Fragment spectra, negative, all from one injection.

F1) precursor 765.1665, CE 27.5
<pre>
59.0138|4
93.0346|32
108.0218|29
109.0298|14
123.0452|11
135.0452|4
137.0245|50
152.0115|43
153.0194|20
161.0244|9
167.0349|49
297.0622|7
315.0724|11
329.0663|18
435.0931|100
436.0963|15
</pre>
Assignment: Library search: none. No formula scored well. Fragments with one fitting formula: 137.0245 C7H5O3-, 123.0452 C7H7O2-, 109.0298 C6H5O2-, 93.0346 C6H5O-. Commonly read as 137.0245 (hydroxybenzoate), 93.0346 (phenolate), though other structures fit.

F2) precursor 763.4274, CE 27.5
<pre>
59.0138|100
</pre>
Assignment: Ion formula probably C41H63O13-.
Peaks:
  m/z 59.0138 C2H3O2-

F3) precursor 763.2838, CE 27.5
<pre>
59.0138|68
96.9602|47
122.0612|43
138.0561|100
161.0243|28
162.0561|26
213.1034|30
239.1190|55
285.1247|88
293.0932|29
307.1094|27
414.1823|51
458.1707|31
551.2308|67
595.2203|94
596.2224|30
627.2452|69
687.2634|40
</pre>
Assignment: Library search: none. No formula scored well. Fragments with one fitting formula: 138.0561 C7H8NO2-, 122.0612 C7H8NO-, 59.0138 C2H3O2-.

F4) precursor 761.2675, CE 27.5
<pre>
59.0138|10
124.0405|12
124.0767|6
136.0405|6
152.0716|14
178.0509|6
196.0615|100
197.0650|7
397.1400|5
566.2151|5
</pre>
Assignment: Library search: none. No formula scored well. Fragments with one fitting formula: 152.0716 C8H10NO2-, 124.0767 C7H10NO-, 124.0405 C6H6NO2-, 59.0138 C2H3O2-.

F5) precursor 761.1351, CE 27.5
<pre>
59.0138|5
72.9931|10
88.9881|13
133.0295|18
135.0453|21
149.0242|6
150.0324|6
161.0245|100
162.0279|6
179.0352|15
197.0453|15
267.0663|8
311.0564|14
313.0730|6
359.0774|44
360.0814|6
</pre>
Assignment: C37H29O18-; most likely C37H30O18 as [M-H]-. No structure assigned.
Peaks:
  m/z 359.0774 C18H15O8-
  m/z 313.0730 C17H13O6-
  m/z 311.0564 C17H11O6-
  m/z 267.0663 C16H11O4-
  m/z 197.0453 C9H9O5-
  m/z 179.0352 C9H7O4-
  m/z 161.0245 C9H5O3-
  m/z 149.0242 C8H5O3-
  m/z 135.0453 C8H7O2-
  m/z 133.0295 C8H5O2-
  m/z 88.9881 C2HO4-
  m/z 72.9931 C2HO3-
  m/z 59.0138 C2H3O2-

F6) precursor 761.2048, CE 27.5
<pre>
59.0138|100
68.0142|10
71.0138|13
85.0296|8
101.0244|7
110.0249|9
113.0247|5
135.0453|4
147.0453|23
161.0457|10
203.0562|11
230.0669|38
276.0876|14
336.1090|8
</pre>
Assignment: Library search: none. No formula scored well. Fragments with one fitting formula: 161.0457 C6H9O5-, 113.0247 C5H5O3-, 110.0249 C5H4NO2-, 101.0244 C4H5O3-, 85.0296 C4H5O2-, 71.0138 C3H3O2-, 68.0142 C3H2NO-, 59.0138 C2H3O2-.

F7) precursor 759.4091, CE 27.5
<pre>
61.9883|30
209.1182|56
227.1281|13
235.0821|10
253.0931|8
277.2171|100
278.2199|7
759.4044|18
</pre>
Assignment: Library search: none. No formula scored well.

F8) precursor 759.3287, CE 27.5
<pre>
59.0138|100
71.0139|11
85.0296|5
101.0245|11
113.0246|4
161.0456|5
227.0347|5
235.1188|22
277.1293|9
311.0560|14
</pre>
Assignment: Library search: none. Ranked ion formulas (unconfirmed): C37H51N4O11S-, score 0.12. Fragments with one fitting formula: 101.0245 C4H5O3-, 71.0139 C3H3O2-, 59.0138 C2H3O2-.

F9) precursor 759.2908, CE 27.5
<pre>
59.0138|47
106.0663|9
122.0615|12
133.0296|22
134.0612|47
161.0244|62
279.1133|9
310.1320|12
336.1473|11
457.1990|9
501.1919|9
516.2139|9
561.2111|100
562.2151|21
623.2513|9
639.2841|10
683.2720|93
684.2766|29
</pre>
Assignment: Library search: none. No formula scored well. Fragments with one fitting formula: 122.0615 C7H8NO-, 106.0663 C7H8N-, 59.0138 C2H3O2-.

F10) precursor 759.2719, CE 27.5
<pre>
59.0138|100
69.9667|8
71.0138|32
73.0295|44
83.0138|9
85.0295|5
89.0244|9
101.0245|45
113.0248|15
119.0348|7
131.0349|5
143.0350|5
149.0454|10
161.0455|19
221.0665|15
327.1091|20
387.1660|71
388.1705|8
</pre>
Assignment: C34H47O19-; most likely C33H46O17 as [M+HCOO]-. No structure assigned.
Peaks:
  m/z 387.1660 C18H27O9-
  m/z 327.1091 C15H19O8-
  m/z 221.0665 C8H13O7-
  m/z 161.0455 C6H9O5-
  m/z 149.0454 C5H9O5-
  m/z 143.0350 C6H7O4-
  m/z 131.0349 C5H7O4-
  m/z 119.0348 C4H7O4-
  m/z 113.0248 C5H5O3-
  m/z 101.0245 C4H5O3-
  m/z 89.0244 C3H5O3-
  m/z 85.0295 C4H5O2-
  m/z 83.0138 C4H3O2-
  m/z 73.0295 C3H5O2-
  m/z 71.0138 C3H3O2-
  m/z 59.0138 C2H3O2-

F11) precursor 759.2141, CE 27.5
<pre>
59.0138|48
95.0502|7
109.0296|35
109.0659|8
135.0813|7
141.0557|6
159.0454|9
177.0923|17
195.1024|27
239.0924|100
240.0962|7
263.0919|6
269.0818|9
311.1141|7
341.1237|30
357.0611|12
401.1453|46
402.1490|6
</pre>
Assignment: Ion formula probably C36H39O18-.
Peaks:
  m/z 401.1453 C18H25O10-
  m/z 311.1141 C15H19O7-
  m/z 269.0818 C16H13O4-
  m/z 239.0924 C12H15O5-
  m/z 195.1024 C11H15O3-
  m/z 177.0923 C11H13O2-
  m/z 159.0454 C10H7O2-
  m/z 141.0557 C7H9O3-
  m/z 135.0813 C9H11O-
  m/z 109.0659 C7H9O-
  m/z 109.0296 C6H5O2-
  m/z 95.0502 C6H7O-
  m/z 59.0138 C2H3O2-

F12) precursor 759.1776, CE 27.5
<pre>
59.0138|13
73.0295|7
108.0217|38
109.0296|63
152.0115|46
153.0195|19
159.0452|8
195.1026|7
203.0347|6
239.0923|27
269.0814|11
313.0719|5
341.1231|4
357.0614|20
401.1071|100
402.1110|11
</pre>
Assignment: Ion formula probably C35H35O19-.
Peaks:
  m/z 357.0614 C18H13O8-
  m/z 313.0719 C17H13O6-
  m/z 239.0923 C12H15O5-
  m/z 203.0347 C11H7O4-
  m/z 195.1026 C11H15O3-
  m/z 159.0452 C10H7O2-
  m/z 153.0195 C7H5O4-
  m/z 152.0115 C7H4O4-•
  m/z 109.0296 C6H5O2-
  m/z 108.0217 C6H4O2-•
  m/z 73.0295 C3H5O2-
  m/z 59.0138 C2H3O2-

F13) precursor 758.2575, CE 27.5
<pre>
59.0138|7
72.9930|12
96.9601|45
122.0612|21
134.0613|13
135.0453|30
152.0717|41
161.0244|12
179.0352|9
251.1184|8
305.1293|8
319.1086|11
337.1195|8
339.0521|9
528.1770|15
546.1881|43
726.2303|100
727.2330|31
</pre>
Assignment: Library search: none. No formula scored well. Fragments with one fitting formula: 152.0717 C8H10NO2-, 122.0612 C7H8NO-, 72.9930 C2HO3-, 59.0138 C2H3O2-.

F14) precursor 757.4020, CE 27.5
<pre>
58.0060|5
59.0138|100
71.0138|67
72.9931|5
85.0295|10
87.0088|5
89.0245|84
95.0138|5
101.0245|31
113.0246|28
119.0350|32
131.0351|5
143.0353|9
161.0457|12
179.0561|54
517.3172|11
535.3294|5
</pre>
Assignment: Ion formula probably C38H61O15-.
Peaks:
  m/z 535.3294 C30H47O8-
  m/z 517.3172 C30H45O7-
  m/z 179.0561 C6H11O6-
  m/z 161.0457 C6H9O5-
  m/z 143.0353 C6H7O4-
  m/z 131.0351 C5H7O4-
  m/z 119.0350 C4H7O4-
  m/z 113.0246 C5H5O3-
  m/z 101.0245 C4H5O3-
  m/z 95.0138 C5H3O2-
  m/z 89.0245 C3H5O3-
  m/z 87.0088 C3H3O3-
  m/z 85.0295 C4H5O2-
  m/z 72.9931 C2HO3-
  m/z 71.0138 C3H3O2-
  m/z 59.0138 C2H3O2-

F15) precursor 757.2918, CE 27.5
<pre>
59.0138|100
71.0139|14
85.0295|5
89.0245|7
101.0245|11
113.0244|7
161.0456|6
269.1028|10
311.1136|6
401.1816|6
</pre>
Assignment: Ion formula probably C35H49O18-.
Peaks:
  m/z 401.1816 C19H29O9-
  m/z 311.1136 C15H19O7-
  m/z 269.1028 C13H17O6-
  m/z 161.0456 C6H9O5-
  m/z 113.0244 C5H5O3-
  m/z 101.0245 C4H5O3-
  m/z 89.0245 C3H5O3-
  m/z 85.0295 C4H5O2-
  m/z 71.0139 C3H3O2-
  m/z 59.0138 C2H3O2-

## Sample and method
Species named by the depositors: Perilla frutescens
Instrument: Q Exactive
Project: Reference metabolome of Perilla frutescens, several tissues, redundant spectra removed
